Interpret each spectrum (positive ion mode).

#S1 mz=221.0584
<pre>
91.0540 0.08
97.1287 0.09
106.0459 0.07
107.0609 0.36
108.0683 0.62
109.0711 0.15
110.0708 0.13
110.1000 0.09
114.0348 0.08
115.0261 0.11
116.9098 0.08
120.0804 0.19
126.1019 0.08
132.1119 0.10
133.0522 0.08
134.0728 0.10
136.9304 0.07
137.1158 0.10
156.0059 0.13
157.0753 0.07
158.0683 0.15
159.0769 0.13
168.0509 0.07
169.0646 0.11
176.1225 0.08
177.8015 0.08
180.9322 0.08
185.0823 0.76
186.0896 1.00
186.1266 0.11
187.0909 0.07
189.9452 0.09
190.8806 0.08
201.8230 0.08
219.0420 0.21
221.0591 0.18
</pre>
Likely formula C10H9ClN4 ([M+H]+, ion C10H10ClN4+). Estimated probability 0.79. RT = 33 s.
Structure candidates for C10H9ClN4 [M+H]+, most likely first: Cc1cc2cc3n(c2nn1)N=C(Cl)CC3 (0.15); something else (0.85)
Peaks: m/z 221.0591 C10H10ClN4+ (precursor); m/z 186.0896 C10H10N4+•; m/z 185.0823 C10H9N4+ loss of HCl; m/z 169.0646 C10H7N3+•; m/z 157.0753 C10H9N2+ loss of HClN2; m/z 120.0804 C8H10N+; m/z 108.0683 C6H8N2+•; m/z 107.0609 C6H7N2+; m/z 91.0540 C7H7+

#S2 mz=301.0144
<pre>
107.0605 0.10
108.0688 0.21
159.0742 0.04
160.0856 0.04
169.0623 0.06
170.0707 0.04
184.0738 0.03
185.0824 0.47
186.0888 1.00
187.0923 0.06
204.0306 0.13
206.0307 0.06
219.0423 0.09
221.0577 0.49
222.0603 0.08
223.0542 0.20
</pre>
Neutral losses: SO3 to 221.0577. Low-mass fragments fit 107.0605 C6H7N2+. Formula: undetermined. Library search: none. RT = 36 s

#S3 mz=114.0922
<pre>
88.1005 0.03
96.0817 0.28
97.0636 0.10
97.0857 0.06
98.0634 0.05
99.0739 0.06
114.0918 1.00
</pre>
Neutral losses: H2O to 96.0817. Low-mass fragments fit 96.0817 C6H10N+. Formula: undetermined. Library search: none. RT = 53 s

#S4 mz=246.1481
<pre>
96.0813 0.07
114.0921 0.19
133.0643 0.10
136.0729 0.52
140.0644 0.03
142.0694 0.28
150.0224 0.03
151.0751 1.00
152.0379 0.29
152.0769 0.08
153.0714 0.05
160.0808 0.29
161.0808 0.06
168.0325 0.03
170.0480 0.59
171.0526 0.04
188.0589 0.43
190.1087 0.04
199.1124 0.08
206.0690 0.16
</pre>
Low-mass fragments fit 114.0921 C6H12NO+, 96.0813 C6H10N+. Formula: undetermined. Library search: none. RT = 57 s

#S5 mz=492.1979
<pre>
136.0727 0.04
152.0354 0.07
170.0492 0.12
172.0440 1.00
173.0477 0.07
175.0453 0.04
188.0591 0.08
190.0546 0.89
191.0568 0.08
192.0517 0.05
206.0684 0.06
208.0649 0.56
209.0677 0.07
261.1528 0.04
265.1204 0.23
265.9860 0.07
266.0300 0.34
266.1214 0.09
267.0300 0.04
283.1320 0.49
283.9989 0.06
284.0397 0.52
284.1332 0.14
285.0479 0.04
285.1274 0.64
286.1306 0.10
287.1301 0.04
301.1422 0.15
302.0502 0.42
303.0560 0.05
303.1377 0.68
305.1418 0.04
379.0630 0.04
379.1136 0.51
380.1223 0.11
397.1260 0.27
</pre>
Tentative formulas, best first: C21H35NO10P+ 0.17. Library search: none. RT = 57 s

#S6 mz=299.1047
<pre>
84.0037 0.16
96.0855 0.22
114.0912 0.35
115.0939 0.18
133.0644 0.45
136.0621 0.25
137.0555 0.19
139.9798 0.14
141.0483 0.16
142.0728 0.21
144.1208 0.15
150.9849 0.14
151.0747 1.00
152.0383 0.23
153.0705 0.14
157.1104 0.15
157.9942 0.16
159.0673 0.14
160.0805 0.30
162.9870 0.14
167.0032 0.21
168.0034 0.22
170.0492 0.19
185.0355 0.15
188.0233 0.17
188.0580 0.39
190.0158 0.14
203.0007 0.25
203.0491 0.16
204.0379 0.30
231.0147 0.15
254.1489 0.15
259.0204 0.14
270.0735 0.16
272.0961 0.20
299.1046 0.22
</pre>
Neutral losses: HCN to 272.0961. Tentative formulas, best first: C13H19N2O4S+ 0.26. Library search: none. RT = 60 s

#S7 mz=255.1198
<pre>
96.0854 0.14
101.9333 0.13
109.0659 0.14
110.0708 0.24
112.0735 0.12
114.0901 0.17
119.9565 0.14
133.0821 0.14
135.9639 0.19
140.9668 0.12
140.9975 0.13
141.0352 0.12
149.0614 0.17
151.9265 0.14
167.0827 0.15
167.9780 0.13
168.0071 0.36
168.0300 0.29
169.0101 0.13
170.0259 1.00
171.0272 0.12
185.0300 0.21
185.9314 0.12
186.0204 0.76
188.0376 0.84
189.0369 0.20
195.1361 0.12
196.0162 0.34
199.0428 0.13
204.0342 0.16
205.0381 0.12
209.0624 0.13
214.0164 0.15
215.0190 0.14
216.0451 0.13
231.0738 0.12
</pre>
Low-mass fragments fit 110.0708 C5H8N3+. Formula: undetermined. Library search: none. RT = 89 s

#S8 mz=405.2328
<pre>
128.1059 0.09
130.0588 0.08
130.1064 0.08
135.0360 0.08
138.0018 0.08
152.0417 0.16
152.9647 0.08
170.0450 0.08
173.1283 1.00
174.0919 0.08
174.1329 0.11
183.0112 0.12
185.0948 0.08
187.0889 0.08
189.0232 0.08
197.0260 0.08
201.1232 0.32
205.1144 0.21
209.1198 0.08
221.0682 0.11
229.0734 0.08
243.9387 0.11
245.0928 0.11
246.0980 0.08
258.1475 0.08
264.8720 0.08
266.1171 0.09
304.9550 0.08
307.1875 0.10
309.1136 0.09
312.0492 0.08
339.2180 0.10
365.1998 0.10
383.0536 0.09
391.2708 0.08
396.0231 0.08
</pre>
Ion formula probably C17H33N4O7+. Estimated probability 0.54. RT = 90 s.
Peaks: m/z 307.1875 C13H27N2O6+ loss of C4H6N2O; m/z 246.0980 C10H16NO6+; m/z 221.0682 C9H9N4O3+; m/z 201.1232 C9H17N2O3+; m/z 174.0919 C11H12NO+; m/z 173.1283 C8H17N2O2+; m/z 170.0450 C7H8NO4+

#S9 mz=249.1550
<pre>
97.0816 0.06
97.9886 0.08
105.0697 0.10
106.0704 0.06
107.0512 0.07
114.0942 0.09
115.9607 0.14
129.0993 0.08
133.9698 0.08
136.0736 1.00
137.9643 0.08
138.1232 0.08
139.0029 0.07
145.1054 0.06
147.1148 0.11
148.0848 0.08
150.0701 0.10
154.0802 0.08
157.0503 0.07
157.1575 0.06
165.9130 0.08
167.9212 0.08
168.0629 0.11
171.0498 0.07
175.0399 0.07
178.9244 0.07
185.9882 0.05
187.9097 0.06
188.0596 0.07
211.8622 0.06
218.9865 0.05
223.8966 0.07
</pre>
Ion formula probably C12H22N2NaO2+. Another ion of the same compound would help confirm this. Estimated probability 0.52. RT = 120 s.
Peaks: m/z 136.0736 C6H11NNaO+; m/z 105.0697 C8H9+

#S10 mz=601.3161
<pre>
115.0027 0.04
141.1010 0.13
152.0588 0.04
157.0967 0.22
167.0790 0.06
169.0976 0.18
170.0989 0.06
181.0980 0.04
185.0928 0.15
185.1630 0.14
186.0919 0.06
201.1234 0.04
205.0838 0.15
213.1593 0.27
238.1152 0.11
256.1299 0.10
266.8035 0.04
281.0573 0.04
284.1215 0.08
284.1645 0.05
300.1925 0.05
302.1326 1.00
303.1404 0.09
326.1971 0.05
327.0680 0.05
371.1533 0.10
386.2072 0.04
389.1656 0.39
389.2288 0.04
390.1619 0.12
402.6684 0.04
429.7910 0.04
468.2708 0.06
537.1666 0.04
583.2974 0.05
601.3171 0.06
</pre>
Likely formula C26H44N6O10 ([M+H]+, ion C26H45N6O10+). Class: Polypeptides. Estimated probability 0.88. RT = 130 s.
Peaks: m/z 601.3171 C26H45N6O10+ (precursor); m/z 468.2708 C23H38N3O7+; m/z 390.1619 C14H24N5O8+; m/z 371.1533 C10H23N6O9+; m/z 300.1925 C14H26N3O4+; m/z 284.1645 C18H22NO2+; m/z 284.1215 C7H18N5O7+; m/z 256.1299 C11H18N3O4+; m/z 238.1152 C6H16N5O5+; m/z 213.1593 C11H21N2O2+; m/z 205.0838 C8H9N6O+; m/z 201.1234 C9H17N2O3+; m/z 186.0919 C12H12NO+; m/z 185.0928 C8H13N2O3+; m/z 181.0980 C9H13N2O2+; m/z 169.0976 C8H13N2O2+; m/z 157.0967 C7H13N2O2+; m/z 115.0027 C4H3O4+

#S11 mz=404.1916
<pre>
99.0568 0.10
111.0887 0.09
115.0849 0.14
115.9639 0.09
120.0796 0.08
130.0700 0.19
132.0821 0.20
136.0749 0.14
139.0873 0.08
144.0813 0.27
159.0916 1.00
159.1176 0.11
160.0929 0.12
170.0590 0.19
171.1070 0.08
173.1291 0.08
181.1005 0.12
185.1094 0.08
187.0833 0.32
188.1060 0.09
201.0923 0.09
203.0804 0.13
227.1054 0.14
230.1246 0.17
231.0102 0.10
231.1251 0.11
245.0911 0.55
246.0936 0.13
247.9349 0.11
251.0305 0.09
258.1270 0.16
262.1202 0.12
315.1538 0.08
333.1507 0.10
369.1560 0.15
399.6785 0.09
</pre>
Ion formula probably C19H26N5O5+. Estimated probability 0.59. RT = 134 s.
Structure candidates for C19H25N5O5 [M+H]+, most likely first: CC(NC(=O)C(N)Cc1c[nH]c2ccccc12)C(=O)NC(CCC(N)=O)C(=O)O (0.13); CC(N)C(=O)NC(Cc1c[nH]c2ccccc12)C(=O)NC(CCC(N)=O)C(=O)O (0.05); something else (0.82)
Peaks: m/z 369.1560 C19H21N4O4+ loss of H2O + NH3; m/z 258.1270 C16H18O3+•; m/z 231.1251 C12H15N4O+; m/z 230.1246 C8H16N5O3+; m/z 201.0923 C13H13O2+; m/z 187.0833 C6H11N4O3+; m/z 181.1005 C14H13+; m/z 173.1291 C8H17N2O2+; m/z 170.0590 C9H6N4+•; m/z 159.1176 C12H15+; m/z 159.0916 C10H11N2+; m/z 144.0813 C10H10N+; m/z 139.0873 C7H11N2O+; m/z 136.0749 C8H10NO+; m/z 132.0821 C9H10N+

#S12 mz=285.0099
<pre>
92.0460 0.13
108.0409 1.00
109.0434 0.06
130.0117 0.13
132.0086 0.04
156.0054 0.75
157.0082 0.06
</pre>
Ion formula probably C9H9N4O3S2+. RT = 162 s

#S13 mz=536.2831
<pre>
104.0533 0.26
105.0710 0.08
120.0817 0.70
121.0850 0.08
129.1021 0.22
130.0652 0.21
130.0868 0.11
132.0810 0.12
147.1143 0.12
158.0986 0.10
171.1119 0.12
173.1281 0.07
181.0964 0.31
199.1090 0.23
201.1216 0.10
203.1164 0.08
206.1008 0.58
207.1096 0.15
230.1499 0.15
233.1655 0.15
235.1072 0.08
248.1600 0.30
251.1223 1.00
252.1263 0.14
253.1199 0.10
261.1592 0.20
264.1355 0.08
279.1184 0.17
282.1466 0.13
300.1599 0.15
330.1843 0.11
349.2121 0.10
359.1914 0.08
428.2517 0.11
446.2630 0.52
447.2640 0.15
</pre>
Low-mass fragments fit 132.0810 C9H10N+, 130.0868 C6H12NO2+, 130.0652 C9H8N+, 120.0817 C8H10N+, 105.0710 C8H9+. Formula: undetermined. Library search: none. RT = 170 s

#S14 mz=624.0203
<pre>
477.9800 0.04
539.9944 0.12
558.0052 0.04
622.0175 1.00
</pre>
Likely inorganic or metal-containing ion. Estimated probability 0.80. RT = 179 s

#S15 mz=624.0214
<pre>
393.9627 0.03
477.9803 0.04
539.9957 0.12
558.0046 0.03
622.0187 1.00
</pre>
Likely inorganic or metal-containing ion. Estimated probability 0.80. RT = 185 s

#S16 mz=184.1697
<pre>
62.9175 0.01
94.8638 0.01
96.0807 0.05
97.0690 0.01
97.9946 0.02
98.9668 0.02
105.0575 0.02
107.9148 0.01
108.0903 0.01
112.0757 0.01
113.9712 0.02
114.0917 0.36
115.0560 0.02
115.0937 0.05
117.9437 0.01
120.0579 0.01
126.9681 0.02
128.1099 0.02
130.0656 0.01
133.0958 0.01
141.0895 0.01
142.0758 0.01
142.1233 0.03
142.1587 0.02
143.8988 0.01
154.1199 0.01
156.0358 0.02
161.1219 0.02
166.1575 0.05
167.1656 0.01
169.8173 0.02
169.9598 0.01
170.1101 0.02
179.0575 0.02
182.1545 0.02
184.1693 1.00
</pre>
Likely formula C11H21NO ([M+H]+, ion C11H22NO+). Estimated probability 0.80. RT = 228 s.
Structure candidates, most likely first: 6-(pentylamino)hexanoic acid, CCCCCNCCCCCC(=O)O as [M+H-H2O]+ (0.08); N-propan-2-yloct-2-enamide, CCCCCC=CC(=O)NC(C)C as [M+H]+ (0.04); something else (0.88)
Peaks: m/z 184.1693 C11H22NO+ (precursor); m/z 142.1587 C9H20N+ loss of C2H2O; m/z 142.1233 C8H16NO+ loss of C3H6; m/z 114.0917 C6H12NO+ loss of C5H10; m/z 96.0807 C6H10N+ loss of C5H12O

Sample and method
Species: Homo sapiens
Acquired on: maXis
Sample: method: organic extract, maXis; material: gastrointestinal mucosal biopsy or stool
Title: Human dataset
Repository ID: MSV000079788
